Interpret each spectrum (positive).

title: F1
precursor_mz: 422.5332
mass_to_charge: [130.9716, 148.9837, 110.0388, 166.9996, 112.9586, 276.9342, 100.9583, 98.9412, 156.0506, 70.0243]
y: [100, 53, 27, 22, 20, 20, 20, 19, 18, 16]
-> Likely inorganic or metal-containing ion. Estimated probability 0.80. Elutes at 282 s.

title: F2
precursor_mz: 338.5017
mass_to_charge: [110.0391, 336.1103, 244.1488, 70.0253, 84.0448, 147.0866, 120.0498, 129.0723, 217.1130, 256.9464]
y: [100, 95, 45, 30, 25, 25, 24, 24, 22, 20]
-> Fragments with one fitting formula: 84.0448 C4H6NO+. Elutes at 269 s.

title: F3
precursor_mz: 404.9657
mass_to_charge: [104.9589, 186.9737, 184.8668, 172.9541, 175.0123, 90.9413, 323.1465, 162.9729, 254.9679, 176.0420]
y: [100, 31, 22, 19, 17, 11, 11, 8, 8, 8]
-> Likely inorganic or metal-containing ion. Estimated probability 0.80. Elutes at 448 s.

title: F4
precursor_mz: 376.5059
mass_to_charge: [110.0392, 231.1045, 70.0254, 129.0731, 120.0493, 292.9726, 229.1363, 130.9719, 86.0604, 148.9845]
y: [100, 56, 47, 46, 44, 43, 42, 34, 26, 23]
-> Likely inorganic or metal-containing ion. This scan alone may not settle the call. Estimated probability 0.75. Elutes at 174 s.

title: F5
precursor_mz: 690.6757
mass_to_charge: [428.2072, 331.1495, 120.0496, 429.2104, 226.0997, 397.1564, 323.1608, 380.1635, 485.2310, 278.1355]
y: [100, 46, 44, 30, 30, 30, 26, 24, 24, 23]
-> No annotation. Elutes at 228 s.

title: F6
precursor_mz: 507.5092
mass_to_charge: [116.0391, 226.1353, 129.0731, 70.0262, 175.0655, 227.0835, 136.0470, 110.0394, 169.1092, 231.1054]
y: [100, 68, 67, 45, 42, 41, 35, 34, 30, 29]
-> No confident match or formula. Elutes at 196 s.

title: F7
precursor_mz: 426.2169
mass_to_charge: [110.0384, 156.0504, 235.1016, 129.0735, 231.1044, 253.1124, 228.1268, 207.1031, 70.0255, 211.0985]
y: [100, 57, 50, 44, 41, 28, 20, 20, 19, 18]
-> Unassigned. Elutes at 215 s.

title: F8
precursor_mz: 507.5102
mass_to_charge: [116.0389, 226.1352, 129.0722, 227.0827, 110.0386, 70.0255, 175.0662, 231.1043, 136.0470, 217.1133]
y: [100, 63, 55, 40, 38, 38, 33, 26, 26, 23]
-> No annotation. Elutes at 234 s.

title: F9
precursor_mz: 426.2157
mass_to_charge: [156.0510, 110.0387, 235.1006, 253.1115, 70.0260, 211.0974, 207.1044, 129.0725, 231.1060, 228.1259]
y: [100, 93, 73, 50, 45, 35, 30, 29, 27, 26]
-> Unassigned. Elutes at 176 s.

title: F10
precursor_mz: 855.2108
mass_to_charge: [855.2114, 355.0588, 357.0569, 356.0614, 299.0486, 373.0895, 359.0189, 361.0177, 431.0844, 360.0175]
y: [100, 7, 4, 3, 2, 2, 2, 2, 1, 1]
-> Best ion formula, uncertain: C42H40NaO18+. This scan alone may not settle the call. Estimated probability 0.85. Elutes at 451 s.
Annotated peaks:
- m/z 855.2114 C42H40NaO18+ (precursor)
- m/z 373.0895 C17H18NaO8+
- m/z 357.0569 C16H14NaO8+

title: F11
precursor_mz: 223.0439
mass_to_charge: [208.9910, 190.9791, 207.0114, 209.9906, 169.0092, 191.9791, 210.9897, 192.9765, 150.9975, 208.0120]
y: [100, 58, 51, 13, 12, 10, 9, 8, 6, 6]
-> Likely inorganic or metal-containing ion. This scan alone may not settle the call. Estimated probability 0.78. Elutes at 242 s.

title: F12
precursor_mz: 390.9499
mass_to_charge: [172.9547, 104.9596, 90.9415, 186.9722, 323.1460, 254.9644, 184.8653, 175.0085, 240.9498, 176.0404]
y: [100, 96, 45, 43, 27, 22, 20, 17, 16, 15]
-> Likely inorganic or metal-containing ion. Estimated probability 0.80. Elutes at 445 s.

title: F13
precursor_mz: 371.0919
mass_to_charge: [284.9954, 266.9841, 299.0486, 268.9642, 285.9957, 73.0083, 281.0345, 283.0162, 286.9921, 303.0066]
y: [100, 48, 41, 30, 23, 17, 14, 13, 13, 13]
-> Probably not a sample metabolite as such: iron adduct ion, FeC14H23N2O6+. This scan alone may not settle the call. Estimated probability 0.71. Elutes at 371 s.

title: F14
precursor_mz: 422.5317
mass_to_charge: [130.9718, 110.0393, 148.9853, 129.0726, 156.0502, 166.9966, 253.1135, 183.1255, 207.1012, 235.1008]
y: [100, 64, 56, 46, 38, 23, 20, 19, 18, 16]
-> Likely inorganic or metal-containing ion. This scan alone may not settle the call. Estimated probability 0.77. Elutes at 238 s.

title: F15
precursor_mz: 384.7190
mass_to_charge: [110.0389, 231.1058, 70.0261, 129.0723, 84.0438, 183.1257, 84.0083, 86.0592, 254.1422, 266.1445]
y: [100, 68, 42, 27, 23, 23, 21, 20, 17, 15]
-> Fragments with one fitting formula: 86.0592 C4H8NO+, 84.0438 C4H6NO+, 84.0083 C3H2NO2+. Elutes at 208 s.

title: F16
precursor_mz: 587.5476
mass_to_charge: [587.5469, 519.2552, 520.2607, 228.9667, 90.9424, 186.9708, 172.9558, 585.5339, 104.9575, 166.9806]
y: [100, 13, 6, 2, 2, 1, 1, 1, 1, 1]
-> Likely inorganic or metal-containing ion. This scan alone may not settle the call. Estimated probability 0.78. Elutes at 423 s.

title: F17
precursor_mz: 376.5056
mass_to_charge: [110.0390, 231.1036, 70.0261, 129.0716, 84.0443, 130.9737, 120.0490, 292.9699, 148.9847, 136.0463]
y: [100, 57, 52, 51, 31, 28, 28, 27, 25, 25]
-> Likely inorganic or metal-containing ion. This scan alone may not settle the call. Estimated probability 0.54. Elutes at 208 s.

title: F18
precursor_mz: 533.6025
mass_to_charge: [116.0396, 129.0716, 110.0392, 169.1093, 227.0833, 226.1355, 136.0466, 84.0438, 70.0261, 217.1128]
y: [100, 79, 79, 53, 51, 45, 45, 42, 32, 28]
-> Fragments with one fitting formula: 84.0438 C4H6NO+. Elutes at 211 s.

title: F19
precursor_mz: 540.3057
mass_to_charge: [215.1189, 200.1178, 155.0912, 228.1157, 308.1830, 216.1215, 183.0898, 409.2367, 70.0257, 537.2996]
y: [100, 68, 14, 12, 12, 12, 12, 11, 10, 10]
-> Candidate ion formulas, none certain: C26H48NNaO7P+ (84% of fragment height). Elutes at 182 s.

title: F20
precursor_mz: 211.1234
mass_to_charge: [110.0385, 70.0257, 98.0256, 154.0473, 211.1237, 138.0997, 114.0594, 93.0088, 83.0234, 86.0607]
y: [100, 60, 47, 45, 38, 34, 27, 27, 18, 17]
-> No annotation. Elutes at 252 s.

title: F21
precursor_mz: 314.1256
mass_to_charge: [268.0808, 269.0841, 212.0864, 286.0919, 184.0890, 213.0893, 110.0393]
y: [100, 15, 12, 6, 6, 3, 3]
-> Candidate ion formulas, none certain: C14H20NO7+ (47% of fragment height). Elutes at 265 s.

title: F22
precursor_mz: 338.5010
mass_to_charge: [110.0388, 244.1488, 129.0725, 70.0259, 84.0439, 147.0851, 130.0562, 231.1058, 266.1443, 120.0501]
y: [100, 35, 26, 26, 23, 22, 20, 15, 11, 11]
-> Fragments with one fitting formula: 84.0439 C4H6NO+. Elutes at 237 s.

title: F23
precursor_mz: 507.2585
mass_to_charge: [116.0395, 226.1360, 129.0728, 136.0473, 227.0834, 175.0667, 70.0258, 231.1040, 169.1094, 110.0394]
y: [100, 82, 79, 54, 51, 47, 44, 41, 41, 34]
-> No annotation. Elutes at 231 s.

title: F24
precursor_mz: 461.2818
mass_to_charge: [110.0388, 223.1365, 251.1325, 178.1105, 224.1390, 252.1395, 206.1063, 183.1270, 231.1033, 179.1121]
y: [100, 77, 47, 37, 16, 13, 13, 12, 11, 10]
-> Unknown. Elutes at 172 s.

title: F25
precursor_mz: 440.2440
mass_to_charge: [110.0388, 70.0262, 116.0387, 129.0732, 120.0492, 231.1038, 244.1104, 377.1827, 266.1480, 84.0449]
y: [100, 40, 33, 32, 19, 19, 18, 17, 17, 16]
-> Fragments with one fitting formula: 84.0449 C4H6NO+. Elutes at 165 s.

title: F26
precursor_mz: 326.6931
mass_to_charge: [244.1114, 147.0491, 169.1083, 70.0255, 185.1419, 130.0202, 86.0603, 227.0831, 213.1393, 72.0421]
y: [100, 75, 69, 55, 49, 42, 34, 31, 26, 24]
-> Fragments with one fitting formula: 86.0603 C4H8NO+. Elutes at 166 s.

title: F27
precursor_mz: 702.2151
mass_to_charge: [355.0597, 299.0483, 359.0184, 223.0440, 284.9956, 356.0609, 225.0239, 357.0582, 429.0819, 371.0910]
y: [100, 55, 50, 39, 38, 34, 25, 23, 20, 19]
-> Candidate ion formulas, none certain: C32H36N3O15+ (97% of fragment height). Elutes at 414 s.

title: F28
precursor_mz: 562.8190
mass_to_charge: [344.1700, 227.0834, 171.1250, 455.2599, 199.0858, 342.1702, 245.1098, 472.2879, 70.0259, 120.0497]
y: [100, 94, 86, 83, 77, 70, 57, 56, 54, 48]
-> No confident match or formula. Elutes at 203 s.

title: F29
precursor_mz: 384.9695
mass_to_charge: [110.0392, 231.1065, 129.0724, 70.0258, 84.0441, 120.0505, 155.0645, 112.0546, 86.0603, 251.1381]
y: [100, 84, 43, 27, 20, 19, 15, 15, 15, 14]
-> Fragments with one fitting formula: 86.0603 C4H8NO+, 84.0441 C4H6NO+. Elutes at 207 s.

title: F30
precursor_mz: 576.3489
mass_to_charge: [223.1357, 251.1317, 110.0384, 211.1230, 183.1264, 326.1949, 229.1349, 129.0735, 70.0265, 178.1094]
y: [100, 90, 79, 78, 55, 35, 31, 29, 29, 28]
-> Unassigned. Elutes at 239 s.

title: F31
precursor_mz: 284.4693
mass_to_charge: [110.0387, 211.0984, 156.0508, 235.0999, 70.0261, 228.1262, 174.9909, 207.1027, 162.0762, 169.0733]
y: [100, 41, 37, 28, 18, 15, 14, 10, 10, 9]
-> Not annotated. Elutes at 227 s.

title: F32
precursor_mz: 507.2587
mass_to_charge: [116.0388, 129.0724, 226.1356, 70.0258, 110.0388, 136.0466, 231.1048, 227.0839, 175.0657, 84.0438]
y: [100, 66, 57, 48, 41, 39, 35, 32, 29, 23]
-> Fragments with one fitting formula: 84.0438 C4H6NO+. Elutes at 201 s.

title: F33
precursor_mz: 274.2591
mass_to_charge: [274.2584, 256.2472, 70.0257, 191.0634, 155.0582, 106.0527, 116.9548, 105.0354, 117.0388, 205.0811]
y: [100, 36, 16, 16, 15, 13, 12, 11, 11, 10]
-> Neutral losses: H2O to 256.2472. Elutes at 256 s.

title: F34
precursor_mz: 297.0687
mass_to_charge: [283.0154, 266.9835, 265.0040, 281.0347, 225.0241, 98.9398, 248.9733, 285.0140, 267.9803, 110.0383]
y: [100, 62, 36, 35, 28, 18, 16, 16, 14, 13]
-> Likely metal adduct ion. This scan alone may not settle the call. Estimated probability 0.54. Elutes at 286 s.

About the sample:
Instrument: impact HD
Study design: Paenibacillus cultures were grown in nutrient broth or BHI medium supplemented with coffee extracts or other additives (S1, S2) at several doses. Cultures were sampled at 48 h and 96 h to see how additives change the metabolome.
Run type: blank
Dataset: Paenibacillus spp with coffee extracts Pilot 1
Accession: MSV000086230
